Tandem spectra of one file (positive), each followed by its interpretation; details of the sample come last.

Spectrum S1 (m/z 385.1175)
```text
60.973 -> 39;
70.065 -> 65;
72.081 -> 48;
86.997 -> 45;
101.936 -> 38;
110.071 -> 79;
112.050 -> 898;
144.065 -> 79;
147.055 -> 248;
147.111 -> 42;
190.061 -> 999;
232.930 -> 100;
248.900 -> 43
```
Tentative formulas, best first: C15H21N4O6S+ (72% of fragment height). If right, neutral C15H20N4O6S, [M+H]+. Assuming C15H21N4O6S+: fragment formulas: 190.061 C9H8N3O2+, 147.055 C8H7N2O+, 144.065 C6H10NO3+, 112.050 C4H6N3O+, 110.071 C5H8N3+, 72.081 C4H10N+, 70.065 C4H8N+. Retention time: 0.7 min.

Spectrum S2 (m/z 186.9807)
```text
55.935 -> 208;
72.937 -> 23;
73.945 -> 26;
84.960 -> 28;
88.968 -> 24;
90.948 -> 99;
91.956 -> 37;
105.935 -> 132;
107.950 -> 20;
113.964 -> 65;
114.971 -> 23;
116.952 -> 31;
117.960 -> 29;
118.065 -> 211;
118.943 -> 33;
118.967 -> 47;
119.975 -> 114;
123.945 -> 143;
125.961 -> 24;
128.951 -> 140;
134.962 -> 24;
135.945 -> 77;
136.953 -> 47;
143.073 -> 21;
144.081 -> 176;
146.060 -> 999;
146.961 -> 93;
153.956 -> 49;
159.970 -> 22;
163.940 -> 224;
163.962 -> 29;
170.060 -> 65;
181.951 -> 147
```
Likely inorganic or metal-containing ion. Retention time: 0.9 min.

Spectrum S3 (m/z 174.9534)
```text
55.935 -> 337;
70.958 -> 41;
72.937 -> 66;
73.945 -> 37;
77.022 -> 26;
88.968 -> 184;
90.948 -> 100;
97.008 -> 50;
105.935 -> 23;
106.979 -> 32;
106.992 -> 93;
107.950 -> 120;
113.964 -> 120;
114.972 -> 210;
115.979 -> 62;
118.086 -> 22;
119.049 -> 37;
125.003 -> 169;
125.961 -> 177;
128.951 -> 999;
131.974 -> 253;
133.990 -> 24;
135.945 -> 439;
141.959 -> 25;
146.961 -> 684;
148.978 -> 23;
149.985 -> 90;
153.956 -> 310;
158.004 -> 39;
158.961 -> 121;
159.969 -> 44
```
Likely inorganic or metal-containing ion. Retention time: 0.9 min.

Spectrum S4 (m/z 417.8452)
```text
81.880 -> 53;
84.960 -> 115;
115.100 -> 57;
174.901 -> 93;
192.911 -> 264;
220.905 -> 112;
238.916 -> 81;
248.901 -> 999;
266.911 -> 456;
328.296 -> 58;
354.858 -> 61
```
Likely inorganic or metal-containing ion. Retention time: 1.6 min.

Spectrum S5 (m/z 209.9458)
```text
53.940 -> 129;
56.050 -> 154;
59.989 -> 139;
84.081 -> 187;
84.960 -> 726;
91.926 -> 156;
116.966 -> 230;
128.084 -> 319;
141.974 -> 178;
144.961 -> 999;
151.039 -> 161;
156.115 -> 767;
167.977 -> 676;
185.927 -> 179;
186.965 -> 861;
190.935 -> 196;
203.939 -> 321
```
Likely inorganic or metal-containing ion. Retention time: 1.8 min.

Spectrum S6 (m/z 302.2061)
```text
70.066 -> 58 <C4H8N+>;
72.081 -> 190 <C4H10N+>;
84.960 -> 70;
86.096 -> 999 <C5H12N+>;
118.086 -> 61 <C5H12NO2+>;
143.118 -> 149 <C7H15N2O+>;
157.134 -> 975 <C8H17N2O+>;
171.112 -> 27;
185.129 -> 313 <C9H17N2O2+>;
231.170 -> 57 <C11H23N2O3+ (C3H5NO lost)>;
237.908 -> 27;
238.872 -> 24;
251.885 -> 49;
256.883 -> 83
```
[M+H]+ of C14H27N3O4; a weak lead is Ala-Ile-Val, CCC(C)C(NC(=O)C(C)N)C(=O)NC(C(=O)O)C(C)C or something close to it. Retention time: 2.1 min.
Possible structures for C14H27N3O4 [M+H]+ (probability): Ala-Ile-Val, CCC(C)C(NC(=O)C(C)N)C(=O)NC(C(=O)O)C(C)C 0.57; Ala-Leu-Val, CC(C)CC(NC(=O)C(C)N)C(=O)NC(C(=O)O)C(C)C 0.06; other 0.37

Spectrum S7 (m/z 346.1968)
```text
66.894 -> 28;
70.066 -> 49 <C4H8N+>;
72.081 -> 561 <C4H10N+>;
86.096 -> 612 <C5H12N+>;
87.055 -> 33;
88.039 -> 49 <C3H6NO2+>;
116.071 -> 35;
118.086 -> 133 <C5H12NO2+>;
141.102 -> 65 <C7H13N2O+>;
156.102 -> 33;
169.098 -> 35;
183.113 -> 42 <C9H15N2O2+>;
187.108 -> 265 <C8H15N2O3+>;
201.123 -> 999 <C9H17N2O3+>;
215.102 -> 66 <C9H15N2O4+>;
229.118 -> 204 <C10H17N2O4+>
```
[M+H]+ of C15H27N3O6; a weak lead is Asp-Leu-Val, CC(C)CC(NC(=O)C(N)CC(=O)O)C(=O)NC(C(=O)O)C(C)C or something close to it. Retention time: 2.2 min.
Possible structures for C15H27N3O6 [M+H]+ (probability): Asp-Leu-Val, CC(C)CC(NC(=O)C(N)CC(=O)O)C(=O)NC(C(=O)O)C(C)C 0.08; Asp-Ile-Val, CCC(C)C(NC(=O)C(N)CC(=O)O)C(=O)NC(C(=O)O)C(C)C 0.07; other 0.85

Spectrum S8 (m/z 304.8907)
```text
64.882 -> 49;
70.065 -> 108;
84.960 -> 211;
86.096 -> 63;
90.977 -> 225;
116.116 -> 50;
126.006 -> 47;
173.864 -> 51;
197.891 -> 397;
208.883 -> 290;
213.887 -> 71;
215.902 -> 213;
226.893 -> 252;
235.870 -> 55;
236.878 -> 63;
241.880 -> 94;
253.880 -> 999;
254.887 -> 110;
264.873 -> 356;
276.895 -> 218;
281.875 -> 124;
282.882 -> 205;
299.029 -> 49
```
Likely inorganic or metal-containing ion. Retention time: 2.5 min.

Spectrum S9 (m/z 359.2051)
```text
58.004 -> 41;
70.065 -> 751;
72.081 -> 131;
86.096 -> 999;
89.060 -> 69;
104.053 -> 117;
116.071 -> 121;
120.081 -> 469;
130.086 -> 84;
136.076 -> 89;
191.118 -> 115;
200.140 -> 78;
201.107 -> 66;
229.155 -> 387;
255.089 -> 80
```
Low-mass fragments fit 136.076 C8H10NO+, 130.086 C6H12NO2+, 120.081 C8H10N+, 116.071 C5H10NO2+, 89.060 C4H9O2+, 86.096 C5H12N+, 72.081 C4H10N+, 70.065 C4H8N+. Commonly read as 120.081 (phenylalanine immonium), 86.096 (leucine or isoleucine immonium), 70.065 (proline immonium), though other structures fit. Retention time: 2.5 min.

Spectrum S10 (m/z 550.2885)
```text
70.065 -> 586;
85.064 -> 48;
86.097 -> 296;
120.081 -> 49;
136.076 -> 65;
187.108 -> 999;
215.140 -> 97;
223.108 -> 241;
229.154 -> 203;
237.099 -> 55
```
Low-mass fragments fit 136.076 C8H10NO+, 86.097 C5H12N+, 70.065 C4H8N+. Commonly read as 86.097 (leucine or isoleucine immonium), 70.065 (proline immonium), though other structures fit. Retention time: 2.7 min.

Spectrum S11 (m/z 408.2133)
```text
59.001 -> 29;
70.066 -> 31;
72.081 -> 33;
86.096 -> 176 <C5H12N+>;
90.977 -> 54;
102.055 -> 77 <C4H8NO2+>;
120.081 -> 999 <C8H10N+>;
132.102 -> 61 <C6H14NO2+>;
136.076 -> 67 <C8H10NO+>;
143.000 -> 35;
186.090 -> 40 <C12H12NO+>;
197.128 -> 51 <C10H17N2O2+>;
243.135 -> 61 <C11H19N2O4+>;
249.124 -> 452 <C13H17N2O3+>;
249.160 -> 42 <C14H21N2O2+>;
250.128 -> 46;
277.119 -> 229 <C14H17N2O4+>;
362.990 -> 36
```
C20H30N3O6+; most likely C20H29N3O6 as [M+H]+. No structure assigned. Likely class: Polypeptides. Retention time: 3.1 min.
Possible structures for C20H29N3O6 [M+H]+ (probability): Phe-Glu-Leu, CC(C)CC(NC(=O)C(CCC(=O)O)NC(=O)C(N)Cc1ccccc1)C(=O)O 0.30; Phe-Glu-Ile, CCC(C)C(NC(=O)C(CCC(=O)O)NC(=O)C(N)Cc1ccccc1)C(=O)O 0.14; other 0.56

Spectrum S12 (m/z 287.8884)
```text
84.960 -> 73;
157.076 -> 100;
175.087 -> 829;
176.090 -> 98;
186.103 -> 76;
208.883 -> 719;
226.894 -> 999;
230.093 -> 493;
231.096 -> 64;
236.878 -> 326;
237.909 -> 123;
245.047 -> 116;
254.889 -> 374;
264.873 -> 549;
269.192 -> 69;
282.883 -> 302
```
Likely inorganic or metal-containing ion. Retention time: 3.2 min.

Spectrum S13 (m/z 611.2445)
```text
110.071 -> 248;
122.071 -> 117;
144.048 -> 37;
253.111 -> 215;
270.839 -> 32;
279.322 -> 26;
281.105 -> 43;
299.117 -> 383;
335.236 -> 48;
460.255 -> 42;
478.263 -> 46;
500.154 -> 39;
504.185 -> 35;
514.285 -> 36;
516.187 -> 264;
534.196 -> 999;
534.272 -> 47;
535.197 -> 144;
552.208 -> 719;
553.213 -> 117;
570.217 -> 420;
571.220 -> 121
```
Low-mass fragments fit 122.071 C6H8N3+, 110.071 C5H8N3+. Commonly read as 110.071 (histidine immonium), though other structures fit. Retention time: 3.8 min.

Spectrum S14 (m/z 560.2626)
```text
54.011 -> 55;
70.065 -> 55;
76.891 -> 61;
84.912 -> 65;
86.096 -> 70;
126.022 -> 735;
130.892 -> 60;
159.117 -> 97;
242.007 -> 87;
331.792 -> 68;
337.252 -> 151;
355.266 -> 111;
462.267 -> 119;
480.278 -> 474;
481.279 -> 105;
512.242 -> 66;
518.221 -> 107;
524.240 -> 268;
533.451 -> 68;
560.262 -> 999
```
Precursor loses 2 H2O to 524.240. Low-mass fragments fit 159.117 C12H15+, 86.096 C5H12N+, 70.065 C4H8N+. Retention time: 3.8 min.

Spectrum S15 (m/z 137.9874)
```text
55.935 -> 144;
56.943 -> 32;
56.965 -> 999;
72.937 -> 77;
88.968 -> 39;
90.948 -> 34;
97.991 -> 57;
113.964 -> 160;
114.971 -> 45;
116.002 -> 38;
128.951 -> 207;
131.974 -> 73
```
Likely inorganic or metal-containing ion. Retention time: 3.8 min.

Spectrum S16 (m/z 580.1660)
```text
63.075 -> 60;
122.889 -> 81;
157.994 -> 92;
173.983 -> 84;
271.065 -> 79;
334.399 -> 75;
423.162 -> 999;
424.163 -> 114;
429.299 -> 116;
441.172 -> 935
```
Tentative formulas, best first: C27H34NO9S2+ (74% of fragment height). Retention time: 4.1 min.

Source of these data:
Source: Mus musculus
Instrument: Q Exactive
Preparation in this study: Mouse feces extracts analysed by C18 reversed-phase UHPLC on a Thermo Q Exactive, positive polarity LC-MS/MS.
Medium: high-fat diet
Genotype: wild type
Material: feces
Title: SEED - Fpr1
